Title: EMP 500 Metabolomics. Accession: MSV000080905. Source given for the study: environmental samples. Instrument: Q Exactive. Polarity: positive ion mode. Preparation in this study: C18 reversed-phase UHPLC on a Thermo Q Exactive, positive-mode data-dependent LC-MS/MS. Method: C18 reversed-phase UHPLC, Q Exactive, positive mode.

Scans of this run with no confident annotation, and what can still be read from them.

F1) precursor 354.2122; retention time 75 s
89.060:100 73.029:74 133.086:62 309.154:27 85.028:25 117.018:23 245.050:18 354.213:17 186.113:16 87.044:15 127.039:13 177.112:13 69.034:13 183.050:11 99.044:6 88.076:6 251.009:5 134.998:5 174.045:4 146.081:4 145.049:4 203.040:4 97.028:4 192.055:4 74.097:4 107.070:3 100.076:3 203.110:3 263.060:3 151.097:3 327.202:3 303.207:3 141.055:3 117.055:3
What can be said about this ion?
Ion formula probably C15H32NO8+. Another ion of the same compound would help confirm this. Estimated probability 0.88.
Annotated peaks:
  m/z 354.213 C15H32NO8+ precursor
  m/z 309.154 C13H25O8+ (C2H7N lost)
  m/z 186.113 C9H16NO3+ (C6H16O5 lost)
  m/z 183.050 C5H11O7+ (C10H21NO lost)
  m/z 177.112 C8H17O4+ (C7H15NO4 lost)
  m/z 146.081 C6H12NO3+
  m/z 145.049 C6H9O4+
  m/z 127.039 C6H7O3+
  m/z 117.018 C4H5O4+
  m/z 99.044 C5H7O2+
  m/z 89.060 C4H9O2+
  m/z 88.076 C4H10NO+
  m/z 87.044 C4H7O2+
  m/z 85.028 C4H5O2+
  m/z 73.029 C3H5O2+
  m/z 69.034 C4H5O+

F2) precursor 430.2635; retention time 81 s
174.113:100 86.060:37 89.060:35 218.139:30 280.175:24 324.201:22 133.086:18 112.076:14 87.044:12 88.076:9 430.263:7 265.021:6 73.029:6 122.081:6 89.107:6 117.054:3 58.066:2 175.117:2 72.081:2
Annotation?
Low-mass fragments fit 174.113 C8H16NO3+, 122.081 C4H12NO3+, 112.076 C6H10NO+, 89.107 C4H13N2+, 89.060 C4H9O2+, 88.076 C4H10NO+, 87.044 C4H7O2+, 86.060 C4H8NO+, 73.029 C3H5O2+. Candidate ion formulas, none certain: C18H40NO10+ 0.27. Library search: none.

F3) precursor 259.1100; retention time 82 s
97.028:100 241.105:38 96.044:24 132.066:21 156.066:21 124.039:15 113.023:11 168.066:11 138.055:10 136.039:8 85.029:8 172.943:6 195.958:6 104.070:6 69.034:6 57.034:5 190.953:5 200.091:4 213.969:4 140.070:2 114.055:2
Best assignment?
Low-mass fragments fit 168.066 C8H10NO3+, 156.066 C7H10NO3+, 138.055 C7H8NO2+, 132.066 C5H10NO3+, 124.039 C6H6NO2+, 113.023 C5H5O3+, 104.070 C4H10NO2+, 97.028 C5H5O2+, 96.044 C5H6NO+, 85.029 C4H5O2+, 69.034 C4H5O+, 57.034 C3H5O+. No formula scored well. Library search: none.

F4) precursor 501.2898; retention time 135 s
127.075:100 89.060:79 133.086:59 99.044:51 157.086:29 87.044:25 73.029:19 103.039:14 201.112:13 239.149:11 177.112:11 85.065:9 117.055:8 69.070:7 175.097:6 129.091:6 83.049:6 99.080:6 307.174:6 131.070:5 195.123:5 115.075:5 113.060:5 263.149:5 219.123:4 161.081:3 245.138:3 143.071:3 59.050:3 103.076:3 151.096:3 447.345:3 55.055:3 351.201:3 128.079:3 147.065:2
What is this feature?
Ion C22H45O12+, likely [M+H]+ of C22H44O12; structure open. Estimated probability 0.84.
Annotated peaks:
  m/z 307.174 C14H27O7+ (C8H18O5 lost)
  m/z 263.149 C12H23O6+
  m/z 239.149 C10H23O6+
  m/z 201.112 C10H17O4+
  m/z 195.123 C8H19O5+
  m/z 177.112 C8H17O4+
  m/z 175.097 C8H15O4+
  m/z 157.086 C8H13O3+
  m/z 131.070 C6H11O3+
  m/z 129.091 C7H13O2+
  m/z 127.075 C7H11O2+
  m/z 117.055 C5H9O3+
  m/z 115.075 C6H11O2+
  m/z 113.060 C6H9O2+
  m/z 103.039 C4H7O3+
  m/z 99.080 C6H11O+
  m/z 99.044 C5H7O2+
  m/z 89.060 C4H9O2+
  m/z 87.044 C4H7O2+
  m/z 85.065 C5H9O+
  m/z 83.049 C5H7O+
  m/z 73.029 C3H5O2+
  m/z 69.070 C5H9+

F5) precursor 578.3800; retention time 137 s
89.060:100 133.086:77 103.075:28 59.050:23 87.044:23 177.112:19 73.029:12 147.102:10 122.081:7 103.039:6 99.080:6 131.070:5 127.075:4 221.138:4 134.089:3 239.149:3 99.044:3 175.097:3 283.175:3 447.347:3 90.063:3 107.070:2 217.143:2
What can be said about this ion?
Candidate ion formulas, none certain: C31H52N3O7+ 0.62; C29H57NO8P+ 0.26. Assuming C31H52N3O7+: fragments: 147.102 C7H15O3+, 131.070 C6H11O3+, 127.075 C7H11O2+, 122.081 C4H12NO3+, 103.075 C5H11O2+, 103.039 C4H7O3+, 99.080 C6H11O+, 87.044 C4H7O2+, 73.029 C3H5O2+, 59.050 C3H7O+. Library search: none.

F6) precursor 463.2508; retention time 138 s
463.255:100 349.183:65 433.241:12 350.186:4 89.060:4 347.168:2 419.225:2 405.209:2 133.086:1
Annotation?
Losses from the precursor: CH2O to 433.241. Low-mass fragments fit 89.060 C4H9O2+. No formula scored well. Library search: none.

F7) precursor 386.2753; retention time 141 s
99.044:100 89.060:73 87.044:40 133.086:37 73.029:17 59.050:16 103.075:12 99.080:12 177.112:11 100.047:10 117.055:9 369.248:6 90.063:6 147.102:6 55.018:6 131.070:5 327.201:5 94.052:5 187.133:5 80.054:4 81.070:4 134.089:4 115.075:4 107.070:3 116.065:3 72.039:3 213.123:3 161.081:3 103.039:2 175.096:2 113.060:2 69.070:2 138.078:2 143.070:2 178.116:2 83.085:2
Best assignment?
Ion C17H40NO8+, likely [M+NH4]+ of C17H36O8; structure open. This scan alone may not settle the call. Estimated probability 0.89.
Annotated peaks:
  m/z 369.248 C17H37O8+ (NH3 lost)
  m/z 327.201 C14H31O8+ (C3H9N lost)
  m/z 187.133 C10H19O3+ (C7H21NO5 lost)
  m/z 177.112 C8H17O4+
  m/z 147.102 C7H15O3+
  m/z 131.070 C6H11O3+
  m/z 117.055 C5H9O3+
  m/z 103.075 C5H11O2+
  m/z 99.080 C6H11O+
  m/z 99.044 C5H7O2+
  m/z 89.060 C4H9O2+
  m/z 87.044 C4H7O2+
  m/z 81.070 C6H9+
  m/z 73.029 C3H5O2+
  m/z 59.050 C3H7O+
  m/z 55.018 C3H3O+

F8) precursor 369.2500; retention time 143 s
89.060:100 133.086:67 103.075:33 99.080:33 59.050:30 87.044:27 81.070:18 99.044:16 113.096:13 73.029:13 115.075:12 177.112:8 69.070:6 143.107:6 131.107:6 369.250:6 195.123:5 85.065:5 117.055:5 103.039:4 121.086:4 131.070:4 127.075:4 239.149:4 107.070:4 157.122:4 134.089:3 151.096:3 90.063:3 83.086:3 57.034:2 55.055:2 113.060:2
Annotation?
Low-mass fragments fit 143.107 C8H15O2+, 131.107 C7H15O2+, 115.075 C6H11O2+, 113.096 C7H13O+, 103.075 C5H11O2+, 99.080 C6H11O+, 99.044 C5H7O2+, 89.060 C4H9O2+, 87.044 C4H7O2+, 81.070 C6H9+, 73.029 C3H5O2+, 69.070 C5H9+, 59.050 C3H7O+. Candidate ion formulas, none certain: C18H33N4O4+ 0.23. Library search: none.
